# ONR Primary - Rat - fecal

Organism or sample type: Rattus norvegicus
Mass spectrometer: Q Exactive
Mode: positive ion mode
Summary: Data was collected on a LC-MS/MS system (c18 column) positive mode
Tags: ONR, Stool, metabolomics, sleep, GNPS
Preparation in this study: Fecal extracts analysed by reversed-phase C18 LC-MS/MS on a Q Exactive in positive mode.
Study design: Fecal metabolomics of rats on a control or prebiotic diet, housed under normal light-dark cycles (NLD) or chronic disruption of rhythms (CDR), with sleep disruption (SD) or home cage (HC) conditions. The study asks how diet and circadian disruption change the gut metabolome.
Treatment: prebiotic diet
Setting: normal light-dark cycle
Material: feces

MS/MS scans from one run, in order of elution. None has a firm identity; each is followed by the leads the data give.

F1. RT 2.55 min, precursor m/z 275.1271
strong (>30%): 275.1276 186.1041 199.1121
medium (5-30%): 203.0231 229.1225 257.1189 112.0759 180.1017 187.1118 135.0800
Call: Best ion formula, uncertain: C16H19O4+. Estimated probability 0.86.
Annotated peaks: m/z 135.0800 C9H11O+ | m/z 186.1041 C13H14O+• | m/z 187.1118 C13H15O+ | m/z 199.1121 C14H15O+ | m/z 229.1225 C15H17O2+ | m/z 275.1276 precursor
Possible structures for C16H18O4 [M+H]+ (probability): COc1cc2c(cc1C)C1=C(C)C(=O)OC1C(O)C2C: 0.18 | other: 0.82

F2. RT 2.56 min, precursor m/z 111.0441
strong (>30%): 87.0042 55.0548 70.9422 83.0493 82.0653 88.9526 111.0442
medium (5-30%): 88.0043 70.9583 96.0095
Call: Ion C6H7O2+, likely [M+H]+ of C6H6O2; structure open. Some main peaks are unassigned, so the spectrum may be mixed.

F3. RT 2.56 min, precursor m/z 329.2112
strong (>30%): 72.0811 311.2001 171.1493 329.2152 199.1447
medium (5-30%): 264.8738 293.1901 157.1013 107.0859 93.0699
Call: Neutral losses: H2O to 311.2001, 2 H2O to 293.1901. Small ions: 171.1493 C9H19N2O+, 157.1013 C12H13+, 107.0859 C8H11+, 93.0699 C7H9+, 72.0811 C4H10N+.

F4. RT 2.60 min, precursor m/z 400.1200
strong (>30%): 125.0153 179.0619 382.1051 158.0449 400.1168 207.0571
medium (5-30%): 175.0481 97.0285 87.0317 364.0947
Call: Small ions: 97.0285 C5H5O2+.

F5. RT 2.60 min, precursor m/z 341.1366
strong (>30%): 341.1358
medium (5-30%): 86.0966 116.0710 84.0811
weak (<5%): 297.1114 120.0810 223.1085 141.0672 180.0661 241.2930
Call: Small ions: 120.0810 C8H10N+, 116.0710 C5H10NO2+, 86.0966 C5H12N+, 84.0811 C5H10N+. Often a marker: 120.0810 (phenylalanine immonium), 86.0966 (leucine or isoleucine immonium), 84.0811 (lysine or pipecolate immonium); isomers are possible.

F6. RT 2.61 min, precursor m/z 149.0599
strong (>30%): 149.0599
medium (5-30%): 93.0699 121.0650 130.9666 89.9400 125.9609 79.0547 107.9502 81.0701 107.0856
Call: Best ion formula, uncertain: C9H9O2+. Possibly formed in the source. Estimated probability 0.58.
Annotated peaks: m/z 79.0547 C6H7+ | m/z 93.0699 C7H9+ | m/z 121.0650 C8H9O+ | m/z 149.0599 precursor

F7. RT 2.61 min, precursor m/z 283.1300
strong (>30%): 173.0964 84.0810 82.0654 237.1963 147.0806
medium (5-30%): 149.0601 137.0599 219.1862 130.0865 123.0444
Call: Small ions: 130.0865 C6H12NO2+, 123.0444 C7H7O2+, 84.0810 C5H10N+, 82.0654 C5H8N+. Often a marker: 84.0810 (lysine or pipecolate immonium); isomers are possible.

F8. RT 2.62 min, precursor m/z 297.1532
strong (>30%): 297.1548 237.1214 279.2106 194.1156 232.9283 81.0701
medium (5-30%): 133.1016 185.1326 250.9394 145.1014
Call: Small ions: 145.1014 C11H13+, 133.1016 C10H13+, 81.0701 C6H9+.

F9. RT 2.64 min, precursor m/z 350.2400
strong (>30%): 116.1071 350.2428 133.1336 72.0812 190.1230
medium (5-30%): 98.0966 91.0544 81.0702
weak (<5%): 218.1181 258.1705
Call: Tentative formulas, best first: C14H32N5O5+ (score 0.81, explains 89%). If right, neutral C14H31N5O5, [M+H]+. If C14H32N5O5+: peaks explained: 190.1230 C12H16NO+, 133.1336 C6H17N2O+, 116.1071 C6H14NO+, 98.0966 C6H12N+, 91.0544 C7H7+, 81.0702 C6H9+, 72.0812 C4H10N+.

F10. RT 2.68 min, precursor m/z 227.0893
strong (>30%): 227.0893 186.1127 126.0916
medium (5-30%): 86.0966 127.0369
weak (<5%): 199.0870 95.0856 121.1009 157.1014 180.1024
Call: Small ions: 95.0856 C7H11+.

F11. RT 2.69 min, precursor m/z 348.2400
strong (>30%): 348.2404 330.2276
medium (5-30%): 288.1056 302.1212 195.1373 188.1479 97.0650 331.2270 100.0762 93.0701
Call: Small ions: 100.0762 C5H10NO+, 97.0650 C6H9O+, 93.0701 C7H9+.

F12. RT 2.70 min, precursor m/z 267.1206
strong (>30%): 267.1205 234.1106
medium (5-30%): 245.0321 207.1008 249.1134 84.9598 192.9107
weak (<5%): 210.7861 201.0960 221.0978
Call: Best ion formula, uncertain: C12H20NaO5+. This ion alone may not settle the call.

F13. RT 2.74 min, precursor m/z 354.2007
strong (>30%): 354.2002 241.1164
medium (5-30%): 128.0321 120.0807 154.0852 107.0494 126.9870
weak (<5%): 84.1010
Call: Small ions: 120.0807 C8H10N+, 107.0494 C7H7O+.

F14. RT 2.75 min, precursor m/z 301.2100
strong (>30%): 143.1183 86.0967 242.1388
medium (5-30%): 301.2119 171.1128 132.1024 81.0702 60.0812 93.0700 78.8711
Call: Best ion formula, uncertain: C15H29N2O4+. Estimated probability 0.62.
Annotated peaks: m/z 60.0812 C3H10N+ | m/z 81.0702 C6H9+ | m/z 86.0967 C5H12N+ | m/z 93.0700 C7H9+ | m/z 132.1024 C6H14NO2+ | m/z 143.1183 C7H15N2O+ | m/z 171.1128 C8H15N2O2+ | m/z 242.1388 C12H20NO4+ | m/z 301.2119 precursor

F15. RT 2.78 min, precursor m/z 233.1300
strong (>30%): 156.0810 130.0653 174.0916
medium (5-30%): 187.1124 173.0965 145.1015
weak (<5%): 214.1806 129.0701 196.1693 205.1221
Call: Small ions: 156.0810 C11H10N+, 145.1015 C11H13+, 130.0653 C9H8N+. Often a marker: 130.0653 (indole methylene); isomers are possible.

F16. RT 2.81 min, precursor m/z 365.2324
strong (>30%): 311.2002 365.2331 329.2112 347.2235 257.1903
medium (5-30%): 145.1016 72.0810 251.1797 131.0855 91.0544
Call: Ion C21H33O5+, likely [M+H]+ of C21H32O5; structure open. Estimated probability 0.83.
Annotated peaks: m/z 91.0544 C7H7+ | m/z 131.0855 C10H11+ | m/z 145.1016 C11H13+ | m/z 251.1797 C19H23+ | m/z 257.1903 C18H25O+ | m/z 311.2002 C21H27O2+ | m/z 329.2112 C21H29O3+ | m/z 347.2235 C21H31O4+ | m/z 365.2331 precursor
Possible structures for C21H32O5 [M+H]+ (probability): 3a,11b,21-Trihydroxy-20-oxo-5b-pregnan-18-al, CC12CCC(O)CC1CCC1C2C(O)CC2(C=O)C(C(=O)CO)CCC12: 0.27 | Tetrahydrocortisone, CC12CCC(O)CC1CCC1C2C(=O)CC2(C)C1CCC2(O)C(=O)CO: 0.16 | Tetrahydroaldosterone, CC12CCC(O)CC1CCC1C2C2CC3(C(O)O2)C(C(=O)CO)CCC13: 0.05 | other: 0.52

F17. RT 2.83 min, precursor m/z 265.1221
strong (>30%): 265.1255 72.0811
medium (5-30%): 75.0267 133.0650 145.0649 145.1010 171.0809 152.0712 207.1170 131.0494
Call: The ion at 133.0650 would be the monomer if this is a proton-bound dimer. Small ions: 145.1010 C11H13+, 72.0811 C4H10N+.

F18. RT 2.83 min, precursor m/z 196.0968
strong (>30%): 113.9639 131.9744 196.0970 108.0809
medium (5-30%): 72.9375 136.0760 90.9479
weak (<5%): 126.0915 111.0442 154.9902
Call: Ion formula C10H14NO3+; adduct and structure open. A better scan would help confirm this. Some main peaks are unassigned, so the spectrum may be mixed.

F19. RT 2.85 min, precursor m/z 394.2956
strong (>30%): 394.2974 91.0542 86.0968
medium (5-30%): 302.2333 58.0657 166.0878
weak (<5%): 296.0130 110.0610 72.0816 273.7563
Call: Best ion formula, uncertain: C23H40NO4+. A better scan would help confirm this. Estimated probability 0.72.
Annotated peaks: m/z 58.0657 C3H8N+ | m/z 72.0816 C4H10N+ | m/z 86.0968 C5H12N+ | m/z 91.0542 C7H7+ | m/z 110.0610 C6H8NO+ | m/z 302.2333 C16H32NO4+ | m/z 394.2974 precursor

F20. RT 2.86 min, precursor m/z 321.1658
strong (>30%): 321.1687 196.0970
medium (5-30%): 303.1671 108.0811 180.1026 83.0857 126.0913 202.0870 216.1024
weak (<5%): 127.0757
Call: Best ion formula, uncertain: C16H26NaO5+. This ion alone may not settle the call. Some main peaks are unassigned, so the spectrum may be mixed.

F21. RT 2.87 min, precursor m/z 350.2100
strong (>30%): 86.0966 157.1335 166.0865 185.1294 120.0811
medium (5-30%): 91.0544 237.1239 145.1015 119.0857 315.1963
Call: Small ions: 157.1335 C8H17N2O+, 145.1015 C11H13+, 120.0811 C8H10N+, 119.0857 C9H11+, 91.0544 C7H7+, 86.0966 C5H12N+. Often a marker: 120.0811 (phenylalanine immonium), 91.0544 (benzyl or tropylium), 86.0966 (leucine or isoleucine immonium); isomers are possible.

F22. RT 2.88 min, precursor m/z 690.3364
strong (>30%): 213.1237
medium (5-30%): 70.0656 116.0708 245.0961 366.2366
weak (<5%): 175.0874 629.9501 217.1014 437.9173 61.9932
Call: Ion C30H52N5O11S+, likely [M+H]+ of C30H51N5O11S; structure open. A better scan would help confirm this. Estimated probability 0.82.
Annotated peaks: m/z 70.0656 C4H8N+ | m/z 116.0708 C5H10NO2+ | m/z 175.0874 C10H11N2O+ | m/z 213.1237 C10H17N2O3+
Possible structures for C30H51N5O11S [M+H]+ (probability): CSCCC(NCC(=O)C(O)C(O)C(O)CO)C(=O)NC(C)C(=O)NC(CC(C)C)C(=O)N1CCCC1C(=O)N1CCCC1C(=O)O (in silico): 0.16 | other: 0.84

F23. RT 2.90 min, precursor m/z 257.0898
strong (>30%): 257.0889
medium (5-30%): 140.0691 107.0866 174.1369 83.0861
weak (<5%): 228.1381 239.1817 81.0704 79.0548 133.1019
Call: Best ion formula, uncertain: C12H14N2NaO3+. A better scan would help confirm this. Estimated probability 0.70.
Annotated peaks: m/z 79.0548 C6H7+ | m/z 81.0704 C6H9+ | m/z 83.0861 C6H11+ | m/z 107.0866 C8H11+ | m/z 133.1019 C10H13+ | m/z 257.0889 precursor

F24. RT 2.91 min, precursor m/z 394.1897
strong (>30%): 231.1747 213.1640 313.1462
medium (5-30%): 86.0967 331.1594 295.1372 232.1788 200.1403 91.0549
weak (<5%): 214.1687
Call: Small ions: 91.0549 C7H7+, 86.0967 C5H12N+. Often a marker: 86.0967 (leucine or isoleucine immonium); isomers are possible.

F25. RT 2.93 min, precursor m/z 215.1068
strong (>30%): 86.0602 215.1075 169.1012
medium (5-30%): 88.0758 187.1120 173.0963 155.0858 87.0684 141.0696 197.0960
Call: Best ion formula, uncertain: C14H15O2+. Estimated probability 0.76.
Annotated peaks: m/z 141.0696 C11H9+ | m/z 155.0858 C12H11+ | m/z 169.1012 C13H13+ | m/z 173.0963 C12H13O+ | m/z 187.1120 C13H15O+ | m/z 197.0960 C14H13O+ | m/z 215.1075 precursor

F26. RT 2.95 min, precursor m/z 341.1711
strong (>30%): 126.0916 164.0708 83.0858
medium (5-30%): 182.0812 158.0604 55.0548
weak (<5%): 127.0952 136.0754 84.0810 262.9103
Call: Best ion formula, uncertain: C16H25N2O6+. A better scan would help confirm this. Estimated probability 0.85.
Annotated peaks: m/z 55.0548 C4H7+ | m/z 83.0858 C6H11+ | m/z 126.0916 C7H12NO+ | m/z 158.0604 C10H8NO+ | m/z 164.0708 C9H10NO2+ | m/z 182.0812 C9H12NO3+

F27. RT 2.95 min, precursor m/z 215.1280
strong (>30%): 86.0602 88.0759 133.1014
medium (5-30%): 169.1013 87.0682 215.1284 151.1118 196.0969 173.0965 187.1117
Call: Ion formula C11H19O4+; adduct and structure open. A better scan would help confirm this. Some main peaks are unassigned, so the spectrum may be mixed.

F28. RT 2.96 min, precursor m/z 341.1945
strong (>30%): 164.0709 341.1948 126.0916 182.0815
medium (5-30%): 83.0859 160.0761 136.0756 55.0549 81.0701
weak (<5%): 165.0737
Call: Small ions: 136.0756 C8H10NO+, 126.0916 C7H12NO+, 83.0859 C6H11+, 81.0701 C6H9+, 55.0549 C4H7+.

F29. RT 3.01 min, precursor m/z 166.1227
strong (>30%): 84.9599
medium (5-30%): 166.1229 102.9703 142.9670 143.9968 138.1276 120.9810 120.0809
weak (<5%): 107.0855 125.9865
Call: Best ion formula, uncertain: C10H16NO+. Some main peaks are unassigned, so the spectrum may be mixed.

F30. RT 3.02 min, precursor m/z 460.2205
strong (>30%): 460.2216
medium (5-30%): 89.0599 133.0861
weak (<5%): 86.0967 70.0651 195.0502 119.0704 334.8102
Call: Tentatively Dicoumaroyl Spermidine, O=C(C=Cc1ccc(O)cc1)NCCCCNCCCNC(=O)C=Cc1ccc(O)cc1 or a related isomer (C25H31N3O4, [M+Na]+). This ion alone may not settle the call. Estimated probability 0.60.
Annotated peaks: m/z 70.0651 C4H8N+ | m/z 86.0967 C5H12N+ | m/z 119.0704 C5H11O3+ | m/z 460.2216 precursor

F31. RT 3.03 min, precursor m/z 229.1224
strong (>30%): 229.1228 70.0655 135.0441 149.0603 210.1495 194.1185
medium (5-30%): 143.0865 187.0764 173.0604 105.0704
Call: Neutral losses: C3H6 to 187.0764, C4H8 to 173.0604. Small ions: 105.0704 C8H9+, 70.0655 C4H8N+. Often a marker: 70.0655 (proline immonium); isomers are possible.

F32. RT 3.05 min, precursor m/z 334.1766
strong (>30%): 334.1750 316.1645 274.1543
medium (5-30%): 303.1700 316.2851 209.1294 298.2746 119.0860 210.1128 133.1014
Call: Ion C17H24N3O4+, likely [M+H]+ of C17H23N3O4; structure open. A better scan would help confirm this. Estimated probability 0.83.
Annotated peaks: m/z 119.0860 C9H11+ | m/z 133.1014 C10H13+ | m/z 209.1294 C11H17N2O2+ | m/z 210.1128 C11H16NO3+ | m/z 274.1543 C15H20N3O2+ | m/z 334.1750 precursor

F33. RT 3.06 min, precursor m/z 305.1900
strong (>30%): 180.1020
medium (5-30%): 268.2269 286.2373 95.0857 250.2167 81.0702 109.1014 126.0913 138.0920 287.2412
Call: Small ions: 126.0913 C7H12NO+, 109.1014 C8H13+, 95.0857 C7H11+, 81.0702 C6H9+.

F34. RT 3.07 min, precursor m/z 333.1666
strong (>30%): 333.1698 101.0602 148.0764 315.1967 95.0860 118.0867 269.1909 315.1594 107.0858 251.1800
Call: Small ions: 118.0867 C5H12NO2+, 107.0858 C8H11+, 101.0602 C5H9O2+, 95.0860 C7H11+.
